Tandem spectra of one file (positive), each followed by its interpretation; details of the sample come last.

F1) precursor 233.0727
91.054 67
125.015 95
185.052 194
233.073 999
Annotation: Tentatively (Diphenylphosphoryl)methanol, O=P(CO)(c1ccccc1)c1ccccc1 (C13H13O2P, [M+H]+). Estimated probability 0.66.
Ranked candidates for C13H13O2P [M+H]+: (Diphenylphosphoryl)methanol, O=P(CO)(c1ccccc1)c1ccccc1 (0.66) | not listed (0.34)

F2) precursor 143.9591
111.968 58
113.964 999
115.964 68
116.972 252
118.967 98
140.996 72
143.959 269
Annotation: Likely inorganic or metal-containing ion. Estimated probability 0.65.

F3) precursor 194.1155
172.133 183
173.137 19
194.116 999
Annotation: Ion formula C9H17NNaO2+; adduct and structure open. This ion alone may not settle the call.

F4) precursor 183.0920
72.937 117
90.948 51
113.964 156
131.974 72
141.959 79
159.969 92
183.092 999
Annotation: Likely inorganic or metal-containing ion. Estimated probability 0.80.

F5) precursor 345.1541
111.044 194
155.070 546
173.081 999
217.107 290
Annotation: Ion formula probably C16H25O8+. Estimated probability 0.67.
Peak assignments: 217.107 = C10H17O5+ | 173.081 = C8H13O4+ | 155.070 = C8H11O3+ | 111.044 = C6H7O2+

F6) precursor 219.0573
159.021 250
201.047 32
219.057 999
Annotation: Ion formula probably C12H12O2P+.

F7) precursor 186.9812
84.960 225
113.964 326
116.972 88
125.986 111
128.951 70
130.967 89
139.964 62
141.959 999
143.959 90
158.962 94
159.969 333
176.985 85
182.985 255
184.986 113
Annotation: Likely inorganic or metal-containing ion. Estimated probability 0.80.

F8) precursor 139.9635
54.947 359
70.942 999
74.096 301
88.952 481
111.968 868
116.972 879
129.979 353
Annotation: Likely inorganic or metal-containing ion. Estimated probability 0.80.
